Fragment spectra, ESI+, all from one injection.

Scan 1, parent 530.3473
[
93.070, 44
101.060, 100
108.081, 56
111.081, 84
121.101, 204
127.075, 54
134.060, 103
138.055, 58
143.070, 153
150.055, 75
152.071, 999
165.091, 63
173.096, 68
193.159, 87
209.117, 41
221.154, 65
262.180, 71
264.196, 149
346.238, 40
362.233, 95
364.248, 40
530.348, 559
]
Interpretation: Likely formula C31H47NO6 ([M+H]+, ion C31H48NO6+). Estimated probability 0.83. Eluted at 6.4 min.

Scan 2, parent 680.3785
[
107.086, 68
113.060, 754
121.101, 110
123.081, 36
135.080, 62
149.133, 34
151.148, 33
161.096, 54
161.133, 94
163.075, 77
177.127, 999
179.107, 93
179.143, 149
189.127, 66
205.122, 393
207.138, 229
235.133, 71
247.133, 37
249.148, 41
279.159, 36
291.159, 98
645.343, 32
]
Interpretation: Best ion formula, uncertain: C39H54NO9+. Estimated probability 0.50. Eluted at 6.5 min.

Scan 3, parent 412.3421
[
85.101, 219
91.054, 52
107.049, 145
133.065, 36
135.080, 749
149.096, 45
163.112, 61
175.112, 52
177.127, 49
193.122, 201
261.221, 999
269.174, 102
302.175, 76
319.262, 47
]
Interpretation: Small ions: 163.112 C11H15O+, 91.054 C7H7+, 85.101 C6H13+. Formula candidates: C24H46NO4+ (77% of fragment height). Eluted at 6.5 min.

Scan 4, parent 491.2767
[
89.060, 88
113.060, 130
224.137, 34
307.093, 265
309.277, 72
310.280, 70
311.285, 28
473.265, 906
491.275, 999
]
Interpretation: Neutral losses: H2O to 473.265. Small ions: 113.060 C6H9O2+, 89.060 C4H9O2+. Eluted at 6.6 min.

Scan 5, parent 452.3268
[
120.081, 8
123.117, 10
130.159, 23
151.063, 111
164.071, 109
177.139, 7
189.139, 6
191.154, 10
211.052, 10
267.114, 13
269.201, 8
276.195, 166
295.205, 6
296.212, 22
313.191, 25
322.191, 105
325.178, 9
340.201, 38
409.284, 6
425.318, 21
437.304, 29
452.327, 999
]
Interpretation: Neutral losses: HCN to 425.318. Likely formula C28H41N3O2 ([M+H]+, ion C28H42N3O2+). Estimated probability 0.73. Eluted at 6.6 min.

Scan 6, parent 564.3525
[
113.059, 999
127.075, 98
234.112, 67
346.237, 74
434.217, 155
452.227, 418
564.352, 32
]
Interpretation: Likely formula C31H49NO8 ([M+H]+, ion C31H50NO8+). Class: Benzene and substituted derivatives. Estimated probability 0.73. Eluted at 6.6 min.

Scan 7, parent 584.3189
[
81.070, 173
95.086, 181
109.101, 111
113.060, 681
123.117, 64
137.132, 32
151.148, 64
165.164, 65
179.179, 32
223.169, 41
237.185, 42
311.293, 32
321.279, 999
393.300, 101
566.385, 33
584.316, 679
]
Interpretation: Small ions: 109.101 C8H13+, 95.086 C7H11+, 81.070 C6H9+. Formula candidates: C31H47NNaO8+ (94% of fragment height). Eluted at 6.7 min.

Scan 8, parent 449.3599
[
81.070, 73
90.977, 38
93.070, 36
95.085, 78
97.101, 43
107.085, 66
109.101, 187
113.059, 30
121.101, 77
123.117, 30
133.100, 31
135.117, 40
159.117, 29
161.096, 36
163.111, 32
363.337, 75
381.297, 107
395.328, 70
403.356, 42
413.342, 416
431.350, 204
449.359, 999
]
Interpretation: Neutral losses: H2O to 431.350, CH2O2 to 403.356, 3 H2O to 395.328, C5H8 to 381.297. Small ions: 121.101 C9H13+, 109.101 C8H13+, 95.085 C7H11+. Formula candidates: C28H49O4+ (80% of fragment height). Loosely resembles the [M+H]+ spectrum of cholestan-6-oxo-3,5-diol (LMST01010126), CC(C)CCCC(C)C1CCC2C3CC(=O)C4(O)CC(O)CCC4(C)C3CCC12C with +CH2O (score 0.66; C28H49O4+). Eluted at 6.8 min.

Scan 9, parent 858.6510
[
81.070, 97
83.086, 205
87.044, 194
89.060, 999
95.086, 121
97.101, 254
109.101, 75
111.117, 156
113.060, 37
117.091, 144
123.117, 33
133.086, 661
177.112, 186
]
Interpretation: Likely formula C44H88O14 ([M+NH4]+, ion C44H92NO14+). Estimated probability 0.89. Eluted at 6.9 min.
Structure candidates for C44H88O14 [M+NH4]+, most likely first: CCCCCCCCC=CCCCCCCCCOCCOCCOCCOCCOCCOCCOCCOCCOCCOCCOCCOCCOCCO (in silico) 0.14; none of these 0.86

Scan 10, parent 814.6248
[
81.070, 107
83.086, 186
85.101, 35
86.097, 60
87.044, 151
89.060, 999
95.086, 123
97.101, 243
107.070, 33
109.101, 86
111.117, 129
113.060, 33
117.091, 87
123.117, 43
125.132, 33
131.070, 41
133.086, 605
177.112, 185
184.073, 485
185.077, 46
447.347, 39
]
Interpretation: Small ions: 133.086 C6H13O3+, 97.101 C7H13+, 89.060 C4H9O2+. Possible markers: 133.086 (polyethylene glycol unit), 89.060 (polyethylene glycol unit). Eluted at 6.9 min.

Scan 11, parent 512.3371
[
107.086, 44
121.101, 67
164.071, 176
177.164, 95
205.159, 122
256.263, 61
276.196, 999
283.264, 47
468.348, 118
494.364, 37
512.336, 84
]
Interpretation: Neutral losses: CO2 to 468.348. Best ion formula, uncertain: C31H46NO5+. Another ion of the same compound would help confirm this. Estimated probability 0.57. Eluted at 7.0 min.

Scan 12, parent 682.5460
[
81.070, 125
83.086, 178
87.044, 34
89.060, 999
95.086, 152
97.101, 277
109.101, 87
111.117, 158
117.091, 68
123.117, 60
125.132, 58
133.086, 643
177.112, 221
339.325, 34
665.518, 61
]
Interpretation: Tentatively CCCCCCCCC=CCCCCCCCCOCCOCCOCCOCCOCCOCCOCCOCCOCCO or a related isomer (C36H72O10, [M+NH4]+). Class: Organooxygen compounds. Estimated probability 0.60. Eluted at 7.0 min.
Structure candidates for C36H72O10 [M+NH4]+, most likely first: CCCCCCCCC=CCCCCCCCCOCCOCCOCCOCCOCCOCCOCCOCCOCCO 0.60; none of these 0.40

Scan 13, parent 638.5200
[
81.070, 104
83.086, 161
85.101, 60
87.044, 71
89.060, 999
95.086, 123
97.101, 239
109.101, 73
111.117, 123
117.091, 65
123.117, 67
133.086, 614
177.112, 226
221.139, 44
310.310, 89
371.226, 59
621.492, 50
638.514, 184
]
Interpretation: Tentatively CCCCCCCCC=CCCCCCCCCOCCOCCOCCOCCOCCOCCOCCOCCO or a related isomer (C34H68O9, [M+NH4]+). Class: Organooxygen compounds. Estimated probability 0.52. Eluted at 7.0 min.
Structure candidates for C34H68O9 [M+NH4]+, most likely first: CCCCCCCCC=CCCCCCCCCOCCOCCOCCOCCOCCOCCOCCOCCO 0.52; CCCCCCCCC=CCCCCCCCCC(O)COCCOCCOCCOCCOCCOCCOCCO 0.06; none of these 0.42

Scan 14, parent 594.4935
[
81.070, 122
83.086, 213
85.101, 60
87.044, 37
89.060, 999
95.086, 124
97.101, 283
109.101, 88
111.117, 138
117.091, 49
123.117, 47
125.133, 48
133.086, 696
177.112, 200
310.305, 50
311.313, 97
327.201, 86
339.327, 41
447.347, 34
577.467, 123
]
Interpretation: Neutral losses: NH3 to 577.467. Tentatively CCCCCCCCC=CCCCCCCCCOCCOCCOCCOCCOCCOCCOCCO or a related isomer (C32H64O8, [M+NH4]+). Class: Organooxygen compounds. Estimated probability 0.56. Eluted at 7.1 min.
Structure candidates for C32H64O8 [M+NH4]+, most likely first: CCCCCCCCC=CCCCCCCCCOCCOCCOCCOCCOCCOCCOCCO 0.56; none of these 0.44

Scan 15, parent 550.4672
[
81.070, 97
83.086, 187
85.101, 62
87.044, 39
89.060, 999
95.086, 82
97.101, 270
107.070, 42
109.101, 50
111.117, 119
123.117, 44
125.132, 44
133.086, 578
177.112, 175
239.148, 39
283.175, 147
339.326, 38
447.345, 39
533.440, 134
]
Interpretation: Neutral losses: NH3 to 533.440. Tentatively CCCCCCCCC=CCCCCCCCCOCCOCCOCCOCCOCCOCCO or a related isomer (C30H60O7, [M+NH4]+). Class: Organooxygen compounds. Estimated probability 0.57. Eluted at 7.1 min.
Structure candidates for C30H60O7 [M+NH4]+, most likely first: CCCCCCCCC=CCCCCCCCCOCCOCCOCCOCCOCCOCCO 0.57; none of these 0.43

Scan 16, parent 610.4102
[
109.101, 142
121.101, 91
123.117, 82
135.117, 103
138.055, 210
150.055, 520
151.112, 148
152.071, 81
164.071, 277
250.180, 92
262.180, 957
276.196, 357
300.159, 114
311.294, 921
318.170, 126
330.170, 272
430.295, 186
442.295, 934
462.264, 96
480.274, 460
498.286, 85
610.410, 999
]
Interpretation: Small ions: 151.112 C10H15O+, 138.055 C7H8NO2+, 109.101 C8H13+. Formula candidates: C37H56NO6+ (97% of fragment height). Eluted at 7.1 min.

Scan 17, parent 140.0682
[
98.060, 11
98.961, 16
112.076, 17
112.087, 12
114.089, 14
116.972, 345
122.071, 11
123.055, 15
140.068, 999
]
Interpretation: Reads as inorganic or metal-containing ion. A better scan would help confirm this. Estimated probability 0.78. Eluted at 7.2 min.

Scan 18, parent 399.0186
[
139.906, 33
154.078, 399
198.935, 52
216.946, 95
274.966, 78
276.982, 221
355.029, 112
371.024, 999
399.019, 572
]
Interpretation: Neutral losses: CO to 371.024, CO2 to 355.029. Formula candidates: C15H16BrN2O6+ (92% of fragment height). Eluted at 7.5 min.

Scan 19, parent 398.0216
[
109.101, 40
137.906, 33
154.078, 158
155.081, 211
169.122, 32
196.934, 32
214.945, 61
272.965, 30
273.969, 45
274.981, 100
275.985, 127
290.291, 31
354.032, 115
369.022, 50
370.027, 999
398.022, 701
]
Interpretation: Neutral losses: CO to 370.027, CO2 to 354.032. Eluted at 7.6 min.

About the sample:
Sample origin: Homo sapiens
Acquired on: Q Exactive
This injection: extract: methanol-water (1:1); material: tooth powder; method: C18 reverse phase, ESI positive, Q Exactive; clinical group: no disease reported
Data set: phase2 1000 teeth
MassIVE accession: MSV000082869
